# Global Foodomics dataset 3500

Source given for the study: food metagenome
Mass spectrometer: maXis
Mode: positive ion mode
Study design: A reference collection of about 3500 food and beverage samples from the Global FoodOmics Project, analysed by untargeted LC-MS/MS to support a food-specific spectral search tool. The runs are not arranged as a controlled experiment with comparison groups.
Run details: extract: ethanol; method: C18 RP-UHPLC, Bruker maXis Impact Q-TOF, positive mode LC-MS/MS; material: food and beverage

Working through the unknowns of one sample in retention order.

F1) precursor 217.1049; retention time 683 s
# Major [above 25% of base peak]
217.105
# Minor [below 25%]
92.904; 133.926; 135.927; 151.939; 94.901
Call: Reads as inorganic or metal-containing ion. Estimated probability 0.80.

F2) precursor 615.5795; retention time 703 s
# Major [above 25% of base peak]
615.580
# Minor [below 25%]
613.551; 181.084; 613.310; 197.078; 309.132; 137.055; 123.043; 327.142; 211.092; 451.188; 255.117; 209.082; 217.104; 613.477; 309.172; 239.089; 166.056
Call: Ion formula probably C38H76N2NaO2+. This ion alone may not settle the call.

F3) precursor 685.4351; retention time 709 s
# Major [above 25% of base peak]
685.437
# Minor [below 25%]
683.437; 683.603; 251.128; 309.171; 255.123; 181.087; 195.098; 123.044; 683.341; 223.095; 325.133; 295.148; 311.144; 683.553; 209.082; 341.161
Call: Ion formula probably C42H63NaO4P+. This ion alone may not settle the call.

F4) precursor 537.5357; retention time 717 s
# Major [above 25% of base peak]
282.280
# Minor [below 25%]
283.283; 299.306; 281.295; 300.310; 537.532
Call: Main product ions: 299.306 C18H39N2O+, 282.280 C18H36NO+, 281.295 C18H37N2+. [M+H]+ of C34H68N2O2; a weak lead is N-[2-(hexadecanoylamino)ethyl]hexadecanamide, CCCCCCCCCCCCCCCC(=O)NCCNC(=O)CCCCCCCCCCCCCCC or something close to it. Likely class: Fatty Acyls. Estimated probability 0.68.
Possible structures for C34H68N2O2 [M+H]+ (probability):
- N-[2-(hexadecanoylamino)ethyl]hexadecanamide, CCCCCCCCCCCCCCCC(=O)NCCNC(=O)CCCCCCCCCCCCCCC 68%
- something else 32%

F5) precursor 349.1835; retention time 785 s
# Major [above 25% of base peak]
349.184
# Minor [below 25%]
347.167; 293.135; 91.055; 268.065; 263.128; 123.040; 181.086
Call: Unassigned.

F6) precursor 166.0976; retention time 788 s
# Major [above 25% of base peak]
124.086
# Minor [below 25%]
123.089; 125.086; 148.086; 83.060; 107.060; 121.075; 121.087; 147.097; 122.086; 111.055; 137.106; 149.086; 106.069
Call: Neutral losses: H2O to 148.086, C2H2O to 124.086, CH3NO to 121.075. Ion C8H12N3O+, likely [M+H]+ of C8H11N3O; structure open. A better scan would help confirm this. Estimated probability 0.82.

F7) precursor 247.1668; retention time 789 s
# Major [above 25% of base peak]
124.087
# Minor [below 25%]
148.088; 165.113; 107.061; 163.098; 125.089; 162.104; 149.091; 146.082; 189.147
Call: Ion formula probably C12H19N6+. Estimated probability 0.74.

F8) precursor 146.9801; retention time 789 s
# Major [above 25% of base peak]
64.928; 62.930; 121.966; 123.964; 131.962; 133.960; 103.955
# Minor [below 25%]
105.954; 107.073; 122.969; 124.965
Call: Reads as inorganic or metal-containing ion. Estimated probability 0.80.

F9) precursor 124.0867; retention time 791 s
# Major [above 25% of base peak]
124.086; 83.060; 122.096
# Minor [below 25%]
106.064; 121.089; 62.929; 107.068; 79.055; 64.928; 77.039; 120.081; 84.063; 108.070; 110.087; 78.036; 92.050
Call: Ion formula probably C6H10N3+.

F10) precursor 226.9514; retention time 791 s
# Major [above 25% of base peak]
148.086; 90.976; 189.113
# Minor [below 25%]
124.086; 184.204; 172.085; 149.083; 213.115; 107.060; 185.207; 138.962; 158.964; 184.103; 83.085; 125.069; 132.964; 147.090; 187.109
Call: Reads as inorganic or metal-containing ion. A better scan would help confirm this. Estimated probability 0.78.

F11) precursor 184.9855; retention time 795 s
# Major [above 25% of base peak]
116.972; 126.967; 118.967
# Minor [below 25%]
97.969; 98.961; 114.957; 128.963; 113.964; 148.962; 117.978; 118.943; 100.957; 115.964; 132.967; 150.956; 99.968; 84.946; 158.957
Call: Reads as inorganic or metal-containing ion. Estimated probability 0.80.

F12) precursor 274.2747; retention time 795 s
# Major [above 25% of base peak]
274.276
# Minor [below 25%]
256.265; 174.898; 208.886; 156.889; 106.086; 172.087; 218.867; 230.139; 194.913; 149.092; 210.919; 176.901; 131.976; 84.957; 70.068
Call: Neutral losses: H2O to 256.265. Composition C16H36NO2+; not identified further. A better scan would help confirm this.

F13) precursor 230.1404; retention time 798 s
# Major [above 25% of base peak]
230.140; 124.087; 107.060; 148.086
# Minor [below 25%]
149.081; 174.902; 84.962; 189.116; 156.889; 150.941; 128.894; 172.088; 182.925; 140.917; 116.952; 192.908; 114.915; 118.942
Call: Ion formula probably C12H16N5+. A better scan would help confirm this. Estimated probability 0.88.

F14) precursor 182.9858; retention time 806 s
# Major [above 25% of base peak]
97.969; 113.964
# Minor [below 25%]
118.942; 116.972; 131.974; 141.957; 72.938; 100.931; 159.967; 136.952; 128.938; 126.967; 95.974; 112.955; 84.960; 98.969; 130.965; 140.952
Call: Reads as inorganic or metal-containing ion. Estimated probability 0.80.

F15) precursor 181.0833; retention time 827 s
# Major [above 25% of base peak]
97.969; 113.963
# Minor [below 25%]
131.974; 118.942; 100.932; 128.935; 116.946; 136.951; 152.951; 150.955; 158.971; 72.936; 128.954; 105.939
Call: Reads as inorganic or metal-containing ion. Estimated probability 0.80.
